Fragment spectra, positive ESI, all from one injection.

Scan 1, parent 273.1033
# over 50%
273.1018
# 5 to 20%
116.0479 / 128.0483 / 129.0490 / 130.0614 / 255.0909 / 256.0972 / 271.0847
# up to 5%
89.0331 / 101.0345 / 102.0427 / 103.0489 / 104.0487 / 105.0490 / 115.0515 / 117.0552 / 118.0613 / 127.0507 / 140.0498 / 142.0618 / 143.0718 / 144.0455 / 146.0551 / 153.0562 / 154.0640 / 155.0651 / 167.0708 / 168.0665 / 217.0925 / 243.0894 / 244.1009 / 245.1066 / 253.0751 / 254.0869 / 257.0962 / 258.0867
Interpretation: Losses from the precursor: H2O to 255.0909, CH2O to 243.0894. It comes off at 11.1 min.

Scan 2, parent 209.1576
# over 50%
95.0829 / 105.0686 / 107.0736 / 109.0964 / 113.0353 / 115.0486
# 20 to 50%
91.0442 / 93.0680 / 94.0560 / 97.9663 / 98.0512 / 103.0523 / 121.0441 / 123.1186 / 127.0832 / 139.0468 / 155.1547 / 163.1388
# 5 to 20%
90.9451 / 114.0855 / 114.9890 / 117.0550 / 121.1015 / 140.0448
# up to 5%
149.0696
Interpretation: No annotation. It comes off at 11.6 min.

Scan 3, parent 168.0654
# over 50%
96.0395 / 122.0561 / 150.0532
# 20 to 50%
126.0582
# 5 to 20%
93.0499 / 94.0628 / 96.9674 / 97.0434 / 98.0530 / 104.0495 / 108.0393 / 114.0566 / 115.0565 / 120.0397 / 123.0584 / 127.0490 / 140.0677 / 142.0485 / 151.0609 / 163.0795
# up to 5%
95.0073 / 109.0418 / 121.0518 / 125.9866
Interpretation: Tentative composition C8H10NO3+. It comes off at 12.0 min.

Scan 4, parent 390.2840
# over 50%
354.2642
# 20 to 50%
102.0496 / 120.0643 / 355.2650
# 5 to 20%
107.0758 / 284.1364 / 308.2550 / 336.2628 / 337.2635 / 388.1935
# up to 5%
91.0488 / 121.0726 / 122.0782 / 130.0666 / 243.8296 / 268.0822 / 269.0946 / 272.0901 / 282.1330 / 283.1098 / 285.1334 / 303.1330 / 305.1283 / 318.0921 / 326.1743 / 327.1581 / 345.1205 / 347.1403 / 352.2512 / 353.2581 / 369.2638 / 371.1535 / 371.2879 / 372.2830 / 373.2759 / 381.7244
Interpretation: Ion C20H40NO6+, likely [M+H]+ of C20H39NO6; structure open. A better scan would help confirm this. Estimated probability 0.92. It comes off at 12.1 min.
Peaks:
  120.0643: C4H10NO3+
  308.2550: C19H34NO2+ (loss of CH6O4)
  354.2642: C20H36NO4+ (loss of 2 H2O)
Ranked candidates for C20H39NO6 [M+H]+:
  CC(O)C(NC(=O)CCCCCCCC(O)CCCCCCCO)C(=O)O (in silico): 0.05
  CC(O)C(NC(=O)CCCCCCCCC(O)CCCCCCO)C(=O)O (in silico): 0.04
  CCCCCCC(O)C(O)CCCCCCCC(=O)NC(C(=O)O)C(C)O (in silico): 0.04
  none of these: 0.87

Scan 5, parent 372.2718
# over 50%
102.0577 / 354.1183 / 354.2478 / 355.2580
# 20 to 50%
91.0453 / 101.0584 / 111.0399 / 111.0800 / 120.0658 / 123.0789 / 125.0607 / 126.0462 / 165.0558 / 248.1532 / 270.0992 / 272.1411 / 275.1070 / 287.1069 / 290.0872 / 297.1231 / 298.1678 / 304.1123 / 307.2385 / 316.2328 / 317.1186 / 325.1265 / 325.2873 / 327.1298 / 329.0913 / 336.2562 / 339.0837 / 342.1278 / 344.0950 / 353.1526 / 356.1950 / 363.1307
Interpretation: Tentative composition C20H38NO5+. This ion alone may not settle the call. Some main peaks are unassigned, so the spectrum may be mixed. It comes off at 12.2 min.

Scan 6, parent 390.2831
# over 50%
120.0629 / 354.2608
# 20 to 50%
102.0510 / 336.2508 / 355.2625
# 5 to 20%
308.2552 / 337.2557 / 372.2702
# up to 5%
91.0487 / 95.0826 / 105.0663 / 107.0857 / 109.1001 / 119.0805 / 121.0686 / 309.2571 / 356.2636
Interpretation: Ion C20H40NO6+, likely [M+H]+ of C20H39NO6; structure open. It comes off at 12.4 min.

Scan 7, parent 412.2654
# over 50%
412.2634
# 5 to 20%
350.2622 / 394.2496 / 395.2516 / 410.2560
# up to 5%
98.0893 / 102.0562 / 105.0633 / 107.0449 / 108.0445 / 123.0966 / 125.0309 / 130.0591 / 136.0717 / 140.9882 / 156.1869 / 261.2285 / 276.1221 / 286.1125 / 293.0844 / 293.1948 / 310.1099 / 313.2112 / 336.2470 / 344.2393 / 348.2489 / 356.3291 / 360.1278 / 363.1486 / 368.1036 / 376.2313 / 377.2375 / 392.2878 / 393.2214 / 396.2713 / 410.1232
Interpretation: The ion is C20H39NNaO6+. This ion alone may not settle the call. It comes off at 12.6 min.

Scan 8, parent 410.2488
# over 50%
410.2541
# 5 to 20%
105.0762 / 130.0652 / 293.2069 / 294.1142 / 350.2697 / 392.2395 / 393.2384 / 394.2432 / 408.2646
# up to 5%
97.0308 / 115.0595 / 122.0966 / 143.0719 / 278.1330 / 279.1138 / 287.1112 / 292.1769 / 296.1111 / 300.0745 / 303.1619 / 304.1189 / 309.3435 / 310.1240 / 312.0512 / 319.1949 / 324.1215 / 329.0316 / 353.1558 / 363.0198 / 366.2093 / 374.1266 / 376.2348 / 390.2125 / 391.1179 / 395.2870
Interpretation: Losses from the precursor: H2O to 392.2395. By mass alone: 122.0966 C8H12N+. It comes off at 12.6 min.

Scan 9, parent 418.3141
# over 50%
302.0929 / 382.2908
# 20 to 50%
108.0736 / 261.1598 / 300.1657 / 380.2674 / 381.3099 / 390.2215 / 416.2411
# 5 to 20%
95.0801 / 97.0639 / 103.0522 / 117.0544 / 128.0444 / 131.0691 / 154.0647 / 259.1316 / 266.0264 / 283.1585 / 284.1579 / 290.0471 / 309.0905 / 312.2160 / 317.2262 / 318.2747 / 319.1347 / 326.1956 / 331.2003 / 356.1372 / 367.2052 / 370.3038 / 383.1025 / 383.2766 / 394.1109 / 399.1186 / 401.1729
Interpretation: Losses from the precursor: H2O + NH3 to 383.2766, 2 H2O to 382.2908. It comes off at 12.7 min.

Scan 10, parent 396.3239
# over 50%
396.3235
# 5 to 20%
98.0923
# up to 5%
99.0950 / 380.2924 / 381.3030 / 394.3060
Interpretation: Ion C27H42NO+, likely [M+H]+ of C27H41NO; structure open. It comes off at 12.8 min.

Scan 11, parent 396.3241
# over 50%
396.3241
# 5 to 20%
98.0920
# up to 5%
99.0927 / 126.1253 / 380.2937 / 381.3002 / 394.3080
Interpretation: Ion C27H42NO+, likely [M+H]+ of C27H41NO; structure open. It comes off at 12.9 min.

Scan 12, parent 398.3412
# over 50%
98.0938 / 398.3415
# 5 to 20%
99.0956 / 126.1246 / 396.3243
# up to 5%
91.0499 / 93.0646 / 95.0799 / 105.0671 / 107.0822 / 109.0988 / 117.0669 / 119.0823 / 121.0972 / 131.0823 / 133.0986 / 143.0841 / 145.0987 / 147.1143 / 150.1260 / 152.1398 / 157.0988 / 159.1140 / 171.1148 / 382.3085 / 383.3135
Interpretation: The ion is C27H44NO+. It comes off at 13.0 min.

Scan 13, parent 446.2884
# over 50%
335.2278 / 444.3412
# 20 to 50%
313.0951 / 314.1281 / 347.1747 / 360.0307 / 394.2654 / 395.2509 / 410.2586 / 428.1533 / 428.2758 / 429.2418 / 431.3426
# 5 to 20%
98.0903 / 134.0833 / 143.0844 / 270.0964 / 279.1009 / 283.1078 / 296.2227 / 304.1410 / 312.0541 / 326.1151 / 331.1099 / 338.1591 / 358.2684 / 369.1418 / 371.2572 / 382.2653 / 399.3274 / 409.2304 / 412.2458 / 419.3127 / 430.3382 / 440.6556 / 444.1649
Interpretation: Tentative composition C26H40NO5+. This ion alone may not settle the call. Some main peaks are unassigned, so the spectrum may be mixed. It comes off at 13.0 min.

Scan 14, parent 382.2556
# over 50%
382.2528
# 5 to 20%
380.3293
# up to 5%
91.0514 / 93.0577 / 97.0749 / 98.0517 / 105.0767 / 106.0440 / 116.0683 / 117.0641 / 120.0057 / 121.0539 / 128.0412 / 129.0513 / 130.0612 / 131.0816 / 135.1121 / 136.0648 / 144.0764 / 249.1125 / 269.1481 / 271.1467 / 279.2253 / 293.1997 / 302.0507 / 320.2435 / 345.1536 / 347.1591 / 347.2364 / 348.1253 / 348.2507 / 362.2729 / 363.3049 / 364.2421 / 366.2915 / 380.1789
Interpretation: Losses from the precursor: H2O to 364.2421. By mass alone: 116.0683 C5H10NO2+. It comes off at 13.2 min.

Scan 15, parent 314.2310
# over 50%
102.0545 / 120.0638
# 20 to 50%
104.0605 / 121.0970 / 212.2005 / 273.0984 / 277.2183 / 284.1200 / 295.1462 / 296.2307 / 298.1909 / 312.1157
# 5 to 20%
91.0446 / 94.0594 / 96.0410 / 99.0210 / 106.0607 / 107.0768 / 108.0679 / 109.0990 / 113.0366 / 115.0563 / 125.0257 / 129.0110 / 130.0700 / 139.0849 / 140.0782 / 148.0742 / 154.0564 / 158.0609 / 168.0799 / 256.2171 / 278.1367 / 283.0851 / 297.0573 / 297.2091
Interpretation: By mass alone: 120.0638 C4H10NO3+, 102.0545 C4H8NO2+. It comes off at 13.3 min.

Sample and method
Organism or sample type: Bacteria (unidentified marine isolate)
Acquired on: micrOTOF-Q II
Material: bacterial culture extract
Method: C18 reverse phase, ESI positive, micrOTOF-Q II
Insecticidal activity class: C
Extract: ethyl acetate
Medium: A1 liquid medium
Title: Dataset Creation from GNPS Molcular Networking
